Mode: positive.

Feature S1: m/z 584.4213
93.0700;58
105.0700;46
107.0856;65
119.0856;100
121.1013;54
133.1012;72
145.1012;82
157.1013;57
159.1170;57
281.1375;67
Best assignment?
By mass alone: 159.1170 C12H15+, 157.1013 C12H13+, 145.1012 C11H13+, 133.1012 C10H13+, 121.1013 C9H13+, 119.0856 C9H11+, 107.0856 C8H11+, 105.0700 C8H9+, 93.0700 C7H9+. No confident formula. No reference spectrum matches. It comes off at 5.7 min.

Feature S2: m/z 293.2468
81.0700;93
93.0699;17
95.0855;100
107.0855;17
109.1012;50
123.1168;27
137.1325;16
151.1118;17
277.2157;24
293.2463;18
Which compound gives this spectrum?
A weak lead: FA 18:3 methyl ester, C19H32O2, [M+H]+. It comes off at 5.7 min.
Annotated peaks: 81.0700 C6H9+ | 93.0699 C7H9+ | 95.0855 C7H11+ | 107.0855 C8H11+ | 109.1012 C8H13+ | 123.1168 C9H15+ | 137.1325 C10H17+ | 151.1118 C10H15O+ | 277.2157 C18H29O2+ | 293.2463 C19H33O2+ (precursor)

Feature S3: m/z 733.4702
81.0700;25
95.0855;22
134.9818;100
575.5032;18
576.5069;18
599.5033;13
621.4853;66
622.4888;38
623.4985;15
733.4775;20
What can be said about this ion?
By mass alone: 95.0855 C7H11+, 81.0700 C6H9+. No confident formula. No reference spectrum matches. It comes off at 5.7 min.

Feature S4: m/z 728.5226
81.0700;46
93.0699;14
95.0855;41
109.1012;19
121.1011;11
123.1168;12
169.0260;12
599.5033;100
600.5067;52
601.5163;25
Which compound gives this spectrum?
[M+NH4]+ of C40H71O8P; probably CCCCCC=CCC=CCCCCCCCC(=O)OCC(COP(=O)(O)OC)OC(=O)CCCCCCCC=CCC=CCCCCC or a near isomer. It comes off at 5.7 min.
Annotated peaks: 81.0700 C6H9+ | 93.0699 C7H9+ | 95.0855 C7H11+ | 109.1012 C8H13+ | 121.1011 C9H13+ | 123.1168 C9H15+ | 169.0260 C4H10O5P+ | 599.5033 C39H67O4+ | 601.5163 C39H69O4+
Ranked candidates for C40H71O8P [M+NH4]+: 72% CCCCCC=CCC=CCCCCCCCC(=O)OCC(COP(=O)(O)OC)OC(=O)CCCCCCCC=CCC=CCCCCC | 3% CCC=CCC=CCC=CCCCCCCCCCC(=O)OC(COC(=O)CCCCCCCC=CCCCCCC)COP(=O)(O)OC | 25% not listed

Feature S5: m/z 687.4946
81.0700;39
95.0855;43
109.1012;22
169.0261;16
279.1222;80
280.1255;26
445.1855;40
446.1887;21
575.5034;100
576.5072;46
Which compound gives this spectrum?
Likely formula C38H71O8P ([M+H]+, ion C38H72O8P+). A better scan would help confirm this. It comes off at 5.7 min.
Annotated peaks: 81.0700 C6H9+ | 95.0855 C7H11+ | 109.1012 C8H13+ | 169.0261 C4H10O5P+ | 279.1222 C15H19O5+ | 575.5034 C37H67O4+
Ranked candidates for C38H71O8P [M+H]+: 15% CCCCCC=CCC=CCCCCCCCC(=O)OC(COC(=O)CCCCCCCCCCCCCCC)COP(=O)(O)OC | 3% CCCCCCCC=CCCCCCCCC(=O)OCC(COP(=O)(O)OC)OC(=O)CCCCCCCC=CCCCCCCC | 82% not listed

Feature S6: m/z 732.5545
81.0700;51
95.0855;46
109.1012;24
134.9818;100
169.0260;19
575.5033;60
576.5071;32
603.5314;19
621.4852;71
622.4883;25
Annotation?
Tentative composition C40H79NO8P+. It comes off at 5.8 min.
Annotated peaks: 81.0700 C6H9+ | 95.0855 C7H11+ | 109.1012 C8H13+ | 169.0260 C4H10O5P+ | 575.5033 C37H67O4+ | 603.5314 C39H71O4+ | 621.4852 C34H70O7P+

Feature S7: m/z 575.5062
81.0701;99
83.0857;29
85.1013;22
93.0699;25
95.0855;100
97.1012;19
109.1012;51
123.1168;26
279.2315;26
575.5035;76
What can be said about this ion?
Likely formula C37H68O5 ([M+H-H2O]+, ion C37H67O4+). Class: Glycerolipids. It comes off at 5.8 min.
Annotated peaks: 81.0701 C6H9+ | 83.0857 C6H11+ | 85.1013 C6H13+ | 93.0699 C7H9+ | 95.0855 C7H11+ | 97.1012 C7H13+ | 109.1012 C8H13+ | 123.1168 C9H15+ | 279.2315 C18H31O2+ | 575.5035 C37H67O4+ (precursor)

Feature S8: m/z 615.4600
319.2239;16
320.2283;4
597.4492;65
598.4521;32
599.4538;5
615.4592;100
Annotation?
Likely formula C36H64O6 ([M+Na]+, ion C36H64NaO6+). It comes off at 5.8 min.
Annotated peaks: 319.2239 C18H32NaO3+ | 597.4492 C36H62NaO5+ | 615.4592 C36H64NaO6+ (precursor)

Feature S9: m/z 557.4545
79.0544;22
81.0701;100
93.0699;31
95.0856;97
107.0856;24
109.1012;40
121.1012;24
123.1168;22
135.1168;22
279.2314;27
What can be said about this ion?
Tentative composition C36H61O4+. It comes off at 5.8 min.
Annotated peaks: 79.0544 C6H7+ | 81.0701 C6H9+ | 93.0699 C7H9+ | 95.0856 C7H11+ | 107.0856 C8H11+ | 109.1012 C8H13+ | 121.1012 C9H13+ | 123.1168 C9H15+ | 135.1168 C10H15+ | 279.2314 C18H31O2+

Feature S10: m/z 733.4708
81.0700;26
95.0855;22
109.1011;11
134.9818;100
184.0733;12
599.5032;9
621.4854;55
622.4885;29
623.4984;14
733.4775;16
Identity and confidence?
By mass alone: 109.1011 C8H13+, 95.0855 C7H11+, 81.0700 C6H9+. No confident formula. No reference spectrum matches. It comes off at 5.8 min.

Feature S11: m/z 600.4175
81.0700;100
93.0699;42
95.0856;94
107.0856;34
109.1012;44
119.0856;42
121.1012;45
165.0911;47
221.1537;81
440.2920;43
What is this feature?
Tentative composition C40H55O4+. The selected precursor is its M+1 isotope peak. It comes off at 5.8 min.

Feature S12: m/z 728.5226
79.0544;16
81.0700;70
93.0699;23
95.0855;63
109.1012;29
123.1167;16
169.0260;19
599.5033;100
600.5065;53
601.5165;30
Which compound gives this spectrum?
Tentative composition C40H75NO8P+. It comes off at 5.8 min.
Annotated peaks: 79.0544 C6H7+ | 81.0700 C6H9+ | 93.0699 C7H9+ | 95.0855 C7H11+ | 109.1012 C8H13+ | 123.1167 C9H15+ | 169.0260 C4H10O5P+ | 599.5033 C39H67O4+ | 601.5165 C39H69O4+

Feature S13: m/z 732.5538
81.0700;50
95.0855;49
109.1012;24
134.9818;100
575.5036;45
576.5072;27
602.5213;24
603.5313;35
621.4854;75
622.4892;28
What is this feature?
Tentative composition C40H79NO8P+. It comes off at 5.8 min.
Annotated peaks: 81.0700 C6H9+ | 95.0855 C7H11+ | 109.1012 C8H13+ | 575.5036 C37H67O4+ | 603.5313 C39H71O4+ | 621.4854 C34H70O7P+

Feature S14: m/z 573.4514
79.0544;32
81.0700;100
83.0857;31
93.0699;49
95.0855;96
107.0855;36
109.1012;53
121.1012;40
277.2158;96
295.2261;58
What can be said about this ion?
Tentative composition C36H61O5+. It comes off at 5.8 min.
Annotated peaks: 79.0544 C6H7+ | 81.0700 C6H9+ | 83.0857 C6H11+ | 93.0699 C7H9+ | 95.0855 C7H11+ | 107.0855 C8H11+ | 109.1012 C8H13+ | 121.1012 C9H13+ | 277.2158 C18H29O2+ | 295.2261 C18H31O3+

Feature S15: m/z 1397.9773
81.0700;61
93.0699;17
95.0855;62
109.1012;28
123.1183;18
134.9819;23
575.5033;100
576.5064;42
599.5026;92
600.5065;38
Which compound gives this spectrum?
By mass alone: 109.1012 C8H13+, 95.0855 C7H11+, 93.0699 C7H9+, 81.0700 C6H9+. No confident formula. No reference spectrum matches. It comes off at 5.9 min.

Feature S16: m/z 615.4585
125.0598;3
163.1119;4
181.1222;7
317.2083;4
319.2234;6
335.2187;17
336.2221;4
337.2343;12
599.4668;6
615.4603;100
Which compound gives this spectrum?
Likely formula C36H64O6 ([M+Na]+, ion C36H64NaO6+). A better scan would help confirm this. It comes off at 5.9 min.
Annotated peaks: 125.0598 C7H9O2+ | 163.1119 C11H15O+ | 181.1222 C11H17O2+ | 317.2083 C18H30NaO3+ | 319.2234 C18H32NaO3+ | 335.2187 C18H32NaO4+ | 337.2343 C18H34NaO4+ | 615.4603 C36H64NaO6+ (precursor)

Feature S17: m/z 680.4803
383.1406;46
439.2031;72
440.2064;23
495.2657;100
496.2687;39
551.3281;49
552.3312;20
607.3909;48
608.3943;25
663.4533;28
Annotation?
Likely Tris(2,4-di-tert-butylphenyl)phosphate, CC(C)(C)c1ccc(OP(=O)(Oc2ccc(C(C)(C)C)cc2C(C)(C)C)Oc2ccc(C(C)(C)C)cc2C(C)(C)C)c(C(C)(C)C)c1 (C42H63O4P, [M+NH4]+). Class: Organic phosphoric acids and derivatives. It comes off at 5.9 min.
Annotated peaks: 383.1406 C22H24O4P+ | 439.2031 C26H32O4P+ | 495.2657 C30H40O4P+ | 551.3281 C34H48O4P+ | 607.3909 C38H56O4P+ | 663.4533 C42H64O4P+
Ranked candidates for C42H63O4P [M+NH4]+: 86% Tris(2,4-di-tert-butylphenyl)phosphate, CC(C)(C)c1ccc(OP(=O)(Oc2ccc(C(C)(C)C)cc2C(C)(C)C)Oc2ccc(C(C)(C)C)cc2C(C)(C)C)c(C(C)(C)C)c1 | 14% not listed

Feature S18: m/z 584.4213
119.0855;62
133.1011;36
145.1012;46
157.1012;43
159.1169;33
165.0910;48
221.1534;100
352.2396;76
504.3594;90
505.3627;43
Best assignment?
By mass alone: 159.1169 C12H15+, 157.1012 C12H13+, 145.1012 C11H13+, 133.1011 C10H13+, 119.0855 C9H11+. No confident formula. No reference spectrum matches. It comes off at 5.9 min.

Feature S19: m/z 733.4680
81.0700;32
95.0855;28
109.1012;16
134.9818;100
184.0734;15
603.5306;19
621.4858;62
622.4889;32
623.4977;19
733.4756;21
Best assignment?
By mass alone: 109.1012 C8H13+, 95.0855 C7H11+, 81.0700 C6H9+. No confident formula. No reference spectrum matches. It comes off at 5.9 min.

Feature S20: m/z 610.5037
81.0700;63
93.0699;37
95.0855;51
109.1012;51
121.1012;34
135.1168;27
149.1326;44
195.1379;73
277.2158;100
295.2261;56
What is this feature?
Likely formula C36H64O6 ([M+NH4]+, ion C36H68NO6+). It comes off at 5.9 min.
Annotated peaks: 81.0700 C6H9+ | 93.0699 C7H9+ | 95.0855 C7H11+ | 109.1012 C8H13+ | 121.1012 C9H13+ | 135.1168 C10H15+ | 149.1326 C11H17+ | 195.1379 C12H19O2+ | 277.2158 C18H29O2+ | 295.2261 C18H31O3+

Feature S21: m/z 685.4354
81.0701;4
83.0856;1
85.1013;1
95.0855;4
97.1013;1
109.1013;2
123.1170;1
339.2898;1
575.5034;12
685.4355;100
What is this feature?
The ion is C42H63NaO4P+. This ion alone may not settle the call. It comes off at 5.9 min.

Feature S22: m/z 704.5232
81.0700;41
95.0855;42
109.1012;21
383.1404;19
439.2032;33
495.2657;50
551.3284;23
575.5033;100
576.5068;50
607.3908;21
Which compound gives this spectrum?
Tentatively CCCCC=CCC=CCCCCCCCC(=O)OC(COC(=O)CCCCCCCCCCCCCCCC)COP(=O)(O)OC or a related isomer (C38H71O8P, [M+NH4]+). Class: Glycerophospholipids. It comes off at 5.9 min.
Annotated peaks: 81.0700 C6H9+ | 95.0855 C7H11+ | 109.1012 C8H13+ | 575.5033 C37H67O4+
Ranked candidates for C38H71O8P [M+NH4]+: 30% CCCCCC=CCC=CCCCCCCCC(=O)OC(COC(=O)CCCCCCCCCCCCCCC)COP(=O)(O)OC | 4% CCCCC=CCC=CCCCCCCCC(=O)OC(COC(=O)CCCCCCCCCCCCCCCC)COP(=O)(O)OC | 66% not listed

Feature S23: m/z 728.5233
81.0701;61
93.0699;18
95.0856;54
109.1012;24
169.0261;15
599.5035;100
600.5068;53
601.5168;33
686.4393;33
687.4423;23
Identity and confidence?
[M+NH4]+ of C40H71O8P; probably CCCCCC=CCC=CCCCCCCCC(=O)OCC(COP(=O)(O)OC)OC(=O)CCCCCCCC=CCC=CCCCCC or a near isomer. It comes off at 5.9 min.
Annotated peaks: 81.0701 C6H9+ | 93.0699 C7H9+ | 95.0856 C7H11+ | 109.1012 C8H13+ | 169.0261 C4H10O5P+ | 599.5035 C39H67O4+ | 601.5168 C39H69O4+
Ranked candidates for C40H71O8P [M+NH4]+: 71% CCCCCC=CCC=CCCCCCCCC(=O)OCC(COP(=O)(O)OC)OC(=O)CCCCCCCC=CCC=CCCCCC | 3% CCC=CCC=CCC=CCCCCCCCCCC(=O)OC(COC(=O)CCCCCCCC=CCCCCCC)COP(=O)(O)OC | 26% not listed

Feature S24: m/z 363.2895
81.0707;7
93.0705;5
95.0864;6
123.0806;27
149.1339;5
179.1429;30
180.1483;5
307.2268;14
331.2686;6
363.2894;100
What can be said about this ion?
Tentatively methyl 11-(3,4-dimethyl-5-pentylfuran-2-yl)undec-10-enoate, CCCCCc1oc(C=CCCCCCCCCC(=O)OC)c(C)c1C or a related isomer (C23H38O3, [M+H]+). Class: Fatty Acyls. It comes off at 6.0 min.
Annotated peaks: 81.0707 C6H9+ | 93.0705 C7H9+ | 95.0864 C7H11+ | 123.0806 C8H11O+ | 179.1429 C12H19O+ | 307.2268 C19H31O3+ | 363.2894 C23H39O3+ (precursor)
Ranked candidates for C23H38O3 [M+H]+: 53% methyl 11-(3,4-dimethyl-5-pentylfuran-2-yl)undec-10-enoate, CCCCCc1oc(C=CCCCCCCCCC(=O)OC)c(C)c1C | 47% not listed

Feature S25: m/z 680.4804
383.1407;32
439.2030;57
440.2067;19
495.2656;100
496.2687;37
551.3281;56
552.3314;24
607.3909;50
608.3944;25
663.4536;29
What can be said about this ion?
Likely Tris(2,4-di-tert-butylphenyl)phosphate, CC(C)(C)c1ccc(OP(=O)(Oc2ccc(C(C)(C)C)cc2C(C)(C)C)Oc2ccc(C(C)(C)C)cc2C(C)(C)C)c(C(C)(C)C)c1 (C42H63O4P, [M+NH4]+). Class: Organic phosphoric acids and derivatives. It comes off at 6.0 min.
Annotated peaks: 383.1407 C22H24O4P+ | 439.2030 C26H32O4P+ | 495.2656 C30H40O4P+ | 551.3281 C34H48O4P+ | 607.3909 C38H56O4P+ | 663.4536 C42H64O4P+
Ranked candidates for C42H63O4P [M+NH4]+: 85% Tris(2,4-di-tert-butylphenyl)phosphate, CC(C)(C)c1ccc(OP(=O)(Oc2ccc(C(C)(C)C)cc2C(C)(C)C)Oc2ccc(C(C)(C)C)cc2C(C)(C)C)c(C(C)(C)C)c1 | 15% not listed

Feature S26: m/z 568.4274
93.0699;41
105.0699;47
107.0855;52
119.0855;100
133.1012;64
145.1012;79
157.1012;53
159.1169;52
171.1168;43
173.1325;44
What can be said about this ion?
By mass alone: 173.1325 C13H17+, 171.1168 C13H15+, 159.1169 C12H15+, 157.1012 C12H13+, 145.1012 C11H13+, 133.1012 C10H13+, 119.0855 C9H11+, 107.0855 C8H11+, 105.0699 C8H9+, 93.0699 C7H9+. Tentative formulas, best first: C36H59NO2P+, score 0.08. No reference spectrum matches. It comes off at 6.0 min.

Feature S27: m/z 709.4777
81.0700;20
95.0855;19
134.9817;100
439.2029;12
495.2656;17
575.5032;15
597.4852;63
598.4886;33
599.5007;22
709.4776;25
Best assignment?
Likely formula C38H71O8P ([M+Na]+, ion C38H71NaO8P+). Class: Glycerophospholipids. It comes off at 6.0 min.
Annotated peaks: 81.0700 C6H9+ | 95.0855 C7H11+ | 134.9817 CH5NaO4P+ | 599.5007 C37H68NaO4+ | 709.4776 C38H71NaO8P+ (precursor)
Ranked candidates for C38H71O8P [M+Na]+: 30% CCCCCC=CCC=CCCCCCCCC(=O)OC(COC(=O)CCCCCCCCCCCCCCC)COP(=O)(O)OC | 7% CCCC=CCC=CCCCCCCCC(=O)OC(COC(=O)CCCCCCCCCCCCCCCCC)COP(=O)(O)OC | 63% not listed

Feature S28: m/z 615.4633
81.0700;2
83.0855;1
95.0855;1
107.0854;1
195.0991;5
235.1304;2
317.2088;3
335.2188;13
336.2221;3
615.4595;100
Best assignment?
Likely formula C36H64O6 ([M+Na]+, ion C36H64NaO6+). This ion alone may not settle the call. It comes off at 6.0 min.
Annotated peaks: 81.0700 C6H9+ | 83.0855 C6H11+ | 95.0855 C7H11+ | 107.0854 C8H11+ | 195.0991 C9H16NaO3+ | 235.1304 C12H20NaO3+ | 317.2088 C18H30NaO3+ | 335.2188 C18H32NaO4+ | 615.4595 C36H64NaO6+ (precursor)

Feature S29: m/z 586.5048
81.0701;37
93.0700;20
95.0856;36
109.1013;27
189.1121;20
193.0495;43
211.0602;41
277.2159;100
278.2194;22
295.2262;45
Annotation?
Tentative composition C34H68NO6+. The call may need more than this one scan. It comes off at 6.0 min.
Annotated peaks: 81.0701 C6H9+ | 93.0700 C7H9+ | 95.0856 C7H11+ | 109.1013 C8H13+ | 189.1121 C9H17O4+ | 277.2159 C18H29O2+ | 295.2262 C18H31O3+

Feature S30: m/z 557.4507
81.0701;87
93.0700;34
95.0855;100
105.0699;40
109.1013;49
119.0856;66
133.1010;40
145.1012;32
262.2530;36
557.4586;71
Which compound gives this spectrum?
Tentative formulas, best first: C31H61N2O6+, score 0.62. Top candidate: [M+H]+ of C31H60N2O6. Under C31H61N2O6+: main product ions: 262.2530 C18H32N+, 145.1012 C11H13+, 133.1010 C10H13+, 119.0856 C9H11+, 109.1013 C8H13+, 105.0699 C8H9+, 95.0855 C7H11+, 93.0700 C7H9+, 81.0701 C6H9+. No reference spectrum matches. It comes off at 6.1 min.

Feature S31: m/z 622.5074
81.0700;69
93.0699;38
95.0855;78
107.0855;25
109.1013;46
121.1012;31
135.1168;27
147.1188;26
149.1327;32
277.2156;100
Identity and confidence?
Tentative composition C37H68NO6+. It comes off at 6.1 min.
Annotated peaks: 81.0700 C6H9+ | 93.0699 C7H9+ | 95.0855 C7H11+ | 107.0855 C8H11+ | 109.1013 C8H13+ | 121.1012 C9H13+ | 135.1168 C10H15+ | 149.1327 C11H17+ | 277.2156 C18H29O2+
Ranked candidates for C37H64O6 [M+NH4]+: 22% CCCCCC1OC1CC=CCCCCCCCC(=O)OCOC(=O)CCCCCCCC=CCC1OC1CCCCC | 78% not listed

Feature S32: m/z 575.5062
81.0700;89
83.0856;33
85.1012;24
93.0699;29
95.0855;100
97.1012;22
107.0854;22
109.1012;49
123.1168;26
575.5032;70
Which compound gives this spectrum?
Likely formula C37H68O5 ([M+H-H2O]+, ion C37H67O4+). Class: Glycerolipids. It comes off at 6.1 min.
Annotated peaks: 81.0700 C6H9+ | 83.0856 C6H11+ | 85.1012 C6H13+ | 93.0699 C7H9+ | 95.0855 C7H11+ | 97.1012 C7H13+ | 107.0854 C8H11+ | 109.1012 C8H13+ | 123.1168 C9H15+ | 575.5032 C37H67O4+ (precursor)

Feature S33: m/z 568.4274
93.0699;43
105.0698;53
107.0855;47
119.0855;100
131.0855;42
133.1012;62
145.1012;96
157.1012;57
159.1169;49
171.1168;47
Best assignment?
By mass alone: 171.1168 C13H15+, 159.1169 C12H15+, 157.1012 C12H13+, 145.1012 C11H13+, 133.1012 C10H13+, 131.0855 C10H11+, 119.0855 C9H11+, 107.0855 C8H11+, 105.0698 C8H9+, 93.0699 C7H9+. Tentative formulas, best first: C36H59NO2P+, score 0.08. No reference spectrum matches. It comes off at 6.1 min.

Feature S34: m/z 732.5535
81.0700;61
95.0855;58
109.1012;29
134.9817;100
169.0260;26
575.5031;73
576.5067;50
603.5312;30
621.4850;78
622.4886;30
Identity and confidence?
Tentative composition C40H79NO8P+. It comes off at 6.1 min.
Annotated peaks: 81.0700 C6H9+ | 95.0855 C7H11+ | 109.1012 C8H13+ | 169.0260 C4H10O5P+ | 575.5031 C37H67O4+ | 603.5312 C39H71O4+ | 621.4850 C34H70O7P+

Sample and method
Source: Zea mays with Bacillus subtilis
MS platform: Q-Exactive
Preparation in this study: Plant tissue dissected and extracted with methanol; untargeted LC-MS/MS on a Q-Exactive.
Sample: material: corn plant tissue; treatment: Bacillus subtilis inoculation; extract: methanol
Project: Corn-Bacillus Interaction V
